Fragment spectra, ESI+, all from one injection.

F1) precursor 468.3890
strong: 81.0704 [C6H9+]	85.1018 [C6H13+]	89.0602	95.0859 [C7H11+]	109.1015 [C8H13+]	133.0859	209.1171 [C12H17O3+]	210.1205	237.1118	238.1153	451.3628 [C24H51O7+ (loss of NH3)] | weak: 93.0703 [C7H9+]	97.1014 [C7H13+]	107.0858 [C8H11+]	111.1171 [C8H15+]	121.1013	123.1169 [C9H15+]	133.1007	135.1169 [C10H15+]	143.0700 [C7H11O3+]	149.0233	165.0550	177.1124	193.1227 [C12H17O2+]	221.1171	249.1851 [C16H25O2+]	283.1751 [C12H27O7+]	294.1782
Result: Ion C24H54NO7+, likely [M+NH4]+ of C24H50O7; structure open. Likely class: Organooxygen compounds. This scan alone may not settle the call. Retention time: 644 s.
Candidates for C24H50O7 [M+NH4]+, with the chance of each: Hexaethylene glycol monododecyl ether, CCCCCCCCCCCCOCCOCCOCCOCCOCCOCCO: 30% | CCCCCCCCCCC(C)OCCOCCOCCOCCOCCOCCO (in silico): 4% | other: 66%

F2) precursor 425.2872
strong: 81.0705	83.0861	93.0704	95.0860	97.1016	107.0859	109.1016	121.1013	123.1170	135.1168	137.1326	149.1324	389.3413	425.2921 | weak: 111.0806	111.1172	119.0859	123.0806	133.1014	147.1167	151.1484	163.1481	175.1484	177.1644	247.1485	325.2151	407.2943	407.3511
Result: Low-mass fragments fit 163.1481 C12H19+, 151.1484 C11H19+, 149.1324 C11H17+, 147.1167 C11H15+, 137.1326 C10H17+, 135.1168 C10H15+, 123.1170 C9H15+, 119.0859 C9H11+, 111.1172 C8H15+, 111.0806 C7H11O+, 109.1016 C8H13+, 107.0859 C8H11+, 97.1016 C7H13+, 95.0860 C7H11+, 93.0704 C7H9+, 83.0861 C6H11+, 81.0705 C6H9+. Tentative formulas, best first: C22H42NaO6+ (87% of fragment height). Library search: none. Retention time: 667 s.

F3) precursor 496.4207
strong: 85.1018 [C6H13+]	89.0603	133.0860	479.3944 [C26H55O7+ (loss of NH3)] | weak: 81.0705	83.0862	87.0447	93.0704	95.0860	97.1017 [C7H13+]	99.1173	107.0708	109.1012	111.1173	117.0912	121.1014	125.1328	130.0865	151.0965	177.1122	195.1226	221.1380	239.1489	241.2526	283.1750 [C12H27O7+]	285.2787	329.3049	435.3670
Result: Tentatively 3,6,9,12,15,18-Hexaoxadotriacontan-1-ol, CCCCCCCCCCCCCCOCCOCCOCCOCCOCCOCCO or a related isomer (C26H54O7, [M+NH4]+). Likely class: Organooxygen compounds. Retention time: 678 s.
Candidates for C26H54O7 [M+NH4]+, with the chance of each: 3,6,9,12,15,18-Hexaoxadotriacontan-1-ol, CCCCCCCCCCCCCCOCCOCCOCCOCCOCCOCCO: 59% | other: 41%

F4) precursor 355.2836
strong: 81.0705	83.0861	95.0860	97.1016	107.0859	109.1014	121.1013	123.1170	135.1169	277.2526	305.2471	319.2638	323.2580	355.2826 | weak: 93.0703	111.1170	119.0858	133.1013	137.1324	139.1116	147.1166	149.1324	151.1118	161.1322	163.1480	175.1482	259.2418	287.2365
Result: Neutral losses: CH4O to 323.2580, 2 H2O to 319.2638. Low-mass fragments fit 163.1480 C12H19+, 151.1118 C10H15O+, 149.1324 C11H17+, 139.1116 C9H15O+, 137.1324 C10H17+, 135.1169 C10H15+, 123.1170 C9H15+, 119.0858 C9H11+, 111.1170 C8H15+, 109.1014 C8H13+, 107.0859 C8H11+, 97.1016 C7H13+, 95.0860 C7H11+, 93.0703 C7H9+, 83.0861 C6H11+, 81.0705 C6H9+. No confident formula. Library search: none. Retention time: 658 s.

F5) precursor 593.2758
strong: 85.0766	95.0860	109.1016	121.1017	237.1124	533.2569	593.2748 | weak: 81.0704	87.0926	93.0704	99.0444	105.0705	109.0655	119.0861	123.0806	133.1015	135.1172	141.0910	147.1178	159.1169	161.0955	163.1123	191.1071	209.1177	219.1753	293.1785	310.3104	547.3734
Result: Neutral losses: C2H4O2 to 533.2569. Low-mass fragments fit 163.1123 C11H15O+, 159.1169 C12H15+, 141.0910 C8H13O2+, 135.1172 C10H15+, 119.0861 C9H11+, 109.1016 C8H13+, 109.0655 C7H9O+, 105.0705 C8H9+, 99.0444 C5H7O2+, 95.0860 C7H11+, 93.0704 C7H9+, 85.0766 C4H9N2+, 81.0704 C6H9+. Tentative formulas, best first: C22H45N2O16+ (92% of fragment height). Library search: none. Retention time: 679 s.

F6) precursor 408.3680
strong: 85.1018 [C6H13+]	89.0603	133.0860	195.1228 [C8H19O5+]	391.3423 [C22H47O5+ (loss of NH3)] | weak: 81.0705 [C6H9+]	83.0862 [C6H11+]	93.0704	95.0859 [C7H11+]	97.1017 [C7H13+]	99.0804	105.0700	107.0707 [C4H11O3+]	107.0862	109.1015 [C8H13+]	111.1174 [C8H15+]	117.0914 [C6H13O2+]	121.1018	123.1170	135.1176	137.1326	151.0967 [C6H15O4+]	167.1064	173.0962	177.1125	294.1954	390.2889	390.3467
Result: Tentatively 2-[2-[2-(2-tetradecoxyethoxy)ethoxy]ethoxy]ethanol, CCCCCCCCCCCCCCOCCOCCOCCOCCO or a related isomer (C22H46O5, [M+NH4]+). Likely class: Organooxygen compounds. Retention time: 677 s.
Candidates for C22H46O5 [M+NH4]+, with the chance of each: 2-[2-[2-(2-tetradecoxyethoxy)ethoxy]ethoxy]ethanol, CCCCCCCCCCCCCCOCCOCCOCCOCCO: 66% | other: 34%

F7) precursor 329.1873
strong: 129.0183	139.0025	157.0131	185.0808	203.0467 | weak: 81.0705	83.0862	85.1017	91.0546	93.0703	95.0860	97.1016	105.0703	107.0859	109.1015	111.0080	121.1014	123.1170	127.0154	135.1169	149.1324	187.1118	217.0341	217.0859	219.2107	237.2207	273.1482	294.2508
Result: Best ion formula, uncertain: C17H30O4P+. Retention time: 646 s.

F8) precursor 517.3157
strong: 209.1171 [C12H17O3+]	237.1119 [C13H17O4+] | weak: 95.0859	97.0652	111.0443 [C6H7O2+]	111.0807	121.1013	123.0806	125.0597	137.0961	153.0545 [C8H9O3+]	161.1325	163.0387	163.1116	179.1428	181.0493 [C9H9O4+]	181.1222	191.1065 [C12H15O2+]	207.1379	219.1014	255.1224	265.1794	293.1743 [C17H25O4+]	461.2530 [C26H37O7+ (loss of C4H8)]	517.3131 [C30H45O7+ precursor]
Result: Ion C30H45O7+, likely [M+H]+ of C30H44O7; structure open. Retention time: 662 s.

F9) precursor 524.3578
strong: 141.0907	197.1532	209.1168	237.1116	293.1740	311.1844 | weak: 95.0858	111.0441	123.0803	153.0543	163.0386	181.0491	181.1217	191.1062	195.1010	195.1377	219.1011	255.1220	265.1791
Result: Ion C29H50NO7+, likely [M+NH4]+ of C29H46O7; structure open. Retention time: 655 s.

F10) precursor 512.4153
strong: 85.1017 [C6H13+]	89.0602 [C4H9O2+]	133.0860	177.1121 [C8H17O4+] | weak: 81.0705	83.0861	87.0446	93.0703	95.0860	97.1017 [C7H13+]	99.1172	107.0858	109.1014	111.1172	117.0913 [C6H13O2+]	121.1014	123.1167	147.1167	165.1278	213.2213	221.1382	239.1487	249.1845	257.2472 [C16H33O2+]	283.1744	301.2734	327.2011 [C14H31O8+]	495.3891 [C26H55O8+ (loss of NH3)]
Result: Tentatively Dodecylheptaglycol, CCCCCCCCCCCCOCCOCCOCCOCCOCCOCCOCCO or a related isomer (C26H54O8, [M+NH4]+). Likely class: Organooxygen compounds. Retention time: 650 s.
Candidates for C26H54O8 [M+NH4]+, with the chance of each: Dodecylheptaglycol, CCCCCCCCCCCCOCCOCCOCCOCCOCCOCCOCCO: 70% | other: 30%

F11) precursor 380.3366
strong: 89.0602	133.0859	195.1226 [C8H19O5+]	363.3102 [C20H43O5+ (loss of NH3)] | weak: 83.0862	85.1017 [C6H13+]	87.0446	97.1017	99.1172	107.0706 [C4H11O3+]	111.1171	117.0911	151.0964 [C6H15O4+]	177.1121	257.2472	319.2843
Result: Likely 3,6,9,12-Tetraoxatetracosan-1-ol, CCCCCCCCCCCCOCCOCCOCCOCCO or a close isomer (C20H42O5, [M+NH4]+). Likely class: Organooxygen compounds. Retention time: 653 s.
Candidates for C20H42O5 [M+NH4]+, with the chance of each: 3,6,9,12-Tetraoxatetracosan-1-ol, CCCCCCCCCCCCOCCOCCOCCOCCO: 83% | 2-[2-[2-[2-(3-methylundecoxy)ethoxy]ethoxy]ethoxy]ethanol, CCCCCCCCC(C)CCOCCOCCOCCOCCO: 6% | other: 11%

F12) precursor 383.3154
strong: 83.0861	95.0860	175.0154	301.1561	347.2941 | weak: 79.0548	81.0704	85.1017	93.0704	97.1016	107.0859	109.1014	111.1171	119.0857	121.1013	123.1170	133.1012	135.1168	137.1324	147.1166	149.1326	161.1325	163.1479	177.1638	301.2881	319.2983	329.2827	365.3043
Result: Composition C23H43O4+; not identified further. Retention time: 660 s.

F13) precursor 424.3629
strong: 85.1017 [C6H13+]	89.0602	133.0858	239.1486 [C10H23O6+]	407.3362 | weak: 83.0861	87.0445	97.1015 [C7H13+]	99.1171	107.0705	111.1171	113.1326	117.0911	130.0861	151.0964 [C6H15O4+]	177.1120	195.1224	213.2208	257.2472	301.2733	363.3103
Result: Likely Laureth-5, CCCCCCCCCCCCOCCOCCOCCOCCOCCO or a close isomer (C22H46O6, [M+NH4]+). Likely class: Organooxygen compounds. Retention time: 652 s.
Candidates for C22H46O6 [M+NH4]+, with the chance of each: Laureth-5, CCCCCCCCCCCCOCCOCCOCCOCCOCCO: 82% | other: 18%

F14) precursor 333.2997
strong: 85.1017 [C6H13+]	89.0602	133.0860	151.0965 [C6H15O4+] | weak: 81.0704	83.0861	95.0860	97.1016	99.1172	107.0706 [C4H11O3+]	107.0859	109.1015	111.1175	117.0910	119.0857	121.1015	123.1169	130.0864
Result: Tentatively 2-[2-(2-tridecoxyethoxy)ethoxy]ethanol, CCCCCCCCCCCCCOCCOCCOCCO or a related isomer (C19H40O4, [M+H]+). Likely class: Organooxygen compounds. Retention time: 666 s.
Candidates for C19H40O4 [M+H]+, with the chance of each: 2-[2-(2-tridecoxyethoxy)ethoxy]ethanol, CCCCCCCCCCCCCOCCOCCOCCO: 62% | 2-[2-[2-(11-methyldodecoxy)ethoxy]ethoxy]ethanol, CC(C)CCCCCCCCCCOCCOCCOCCO: 4% | other: 34%

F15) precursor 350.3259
strong: 85.1017 [C6H13+]	89.0602	133.0860	151.0965 [C6H15O4+]	333.3000 [C19H41O4+ (loss of NH3)] | weak: 81.0704	83.0862	87.0445	93.0704	95.0860 [C7H11+]	96.0894	97.1017 [C7H13+]	99.1172	103.0757	107.0706 [C4H11O3+]	107.0858	109.1015 [C8H13+]	110.1048	111.1171	113.1327	119.0858	121.1015	123.1170	135.1167	137.1324	185.1539	227.2005	332.2647
Result: Tentatively 2-[2-(2-tridecoxyethoxy)ethoxy]ethanol, CCCCCCCCCCCCCOCCOCCOCCO or a related isomer (C19H40O4, [M+NH4]+). Likely class: Organooxygen compounds. Retention time: 654 s.
Candidates for C19H40O4 [M+NH4]+, with the chance of each: 2-[2-(2-tridecoxyethoxy)ethoxy]ethanol, CCCCCCCCCCCCCOCCOCCOCCO: 58% | other: 42%

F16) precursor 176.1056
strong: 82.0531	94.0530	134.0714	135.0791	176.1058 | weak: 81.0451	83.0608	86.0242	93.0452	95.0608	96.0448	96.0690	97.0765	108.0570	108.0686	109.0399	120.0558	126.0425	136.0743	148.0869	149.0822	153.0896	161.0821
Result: Low-mass fragments fit 134.0714 C7H8N3+. No confident formula. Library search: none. Retention time: 676 s.

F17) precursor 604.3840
strong: 209.1172 [C12H17O3+]	237.1120 [C13H17O4+]	293.1744 [C17H25O4+]	513.2847 | weak: 85.0290	111.0444	149.0961	153.0545 [C8H9O3+]	175.1116	177.1270	181.0495 [C9H9O4+]	191.1066 [C12H15O2+]	195.1016	207.1015	219.1014 [C13H15O3+]	221.1170 [C13H17O3+]	247.1694	255.1222	259.1693	263.1640	265.1798 [C16H25O3+]	275.1640	277.1794	311.1852 [C17H27O5+]	317.1379	401.1592	457.2218	475.2322 [C26H35O8+]
Result: Ion C34H54NO8+, likely [M+NH4]+ of C34H50O8; structure open. Retention time: 645 s.

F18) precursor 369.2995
strong: 81.0705 [C6H9+]	83.0861 [C6H11+]	93.0703 [C7H9+]	95.0860 [C7H11+]	97.1016 [C7H13+]	107.0859 [C8H11+]	109.1015 [C8H13+]	111.1171 [C8H15+]	119.0858 [C9H11+]	121.1013	123.1170 [C9H15+]	133.1012	135.1169 [C10H15+]	137.1325 [C10H17+]	147.1168 [C11H15+]	149.1326 [C11H17+]	161.1326 [C12H17+]	163.1483 [C12H19+]	287.2744 [C21H35+ (loss of CH6O4)]	305.2849 [C21H37O+ (loss of CH2O2 + H2O)]	324.3264	333.2784	351.2884 | weak: 79.0549 [C6H7+]	85.1018 [C6H13+]	97.0651 [C6H9O+]	105.0703 [C8H9+]	319.2627
Result: Composition C22H41O4+; not identified further. Likely class: Fatty Acyls. Retention time: 654 s.

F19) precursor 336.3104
strong: 85.1017 [C6H13+]	89.0602	133.0859	151.0964 [C6H15O4+]	319.2840 [C18H39O4+ (loss of NH3)] | weak: 83.0861	97.1016	99.1172	107.0706 [C4H11O3+]	111.1171	257.2473
Result: Likely Triethylene Glycol Monododecyl Ether, CCCCCCCCCCCCOCCOCCOCCO or a close isomer (C18H38O4, [M+NH4]+). Likely class: Organooxygen compounds. Retention time: 653 s.
Candidates for C18H38O4 [M+NH4]+, with the chance of each: Triethylene Glycol Monododecyl Ether, CCCCCCCCCCCCOCCOCCOCCO: 72% | 2-[2-[2-(10-methylundecoxy)ethoxy]ethoxy]ethanol, CC(C)CCCCCCCCCOCCOCCOCCO: 6% | 2-[2-[2-(3-methylundecoxy)ethoxy]ethoxy]ethanol, CCCCCCCCC(C)CCOCCOCCOCCO: 5% | 2-[2-[2-(9-methylundecoxy)ethoxy]ethoxy]ethanol, CCC(C)CCCCCCCCOCCOCCOCCO: 4% | 2-[2-[2-(5-methylundecoxy)ethoxy]ethoxy]ethanol, CCCCCCC(C)CCCCOCCOCCOCCO: 3% | other: 10%

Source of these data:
Source given for the study: environmental samples
MS platform: Q Exactive
Sample metadata: setting: coastal seawater pier; dose: 10 ng; material: seawater extracted on PPL resin; treatment: xenobiotic mix spike; storage ph: 7; time: 20 h
Study: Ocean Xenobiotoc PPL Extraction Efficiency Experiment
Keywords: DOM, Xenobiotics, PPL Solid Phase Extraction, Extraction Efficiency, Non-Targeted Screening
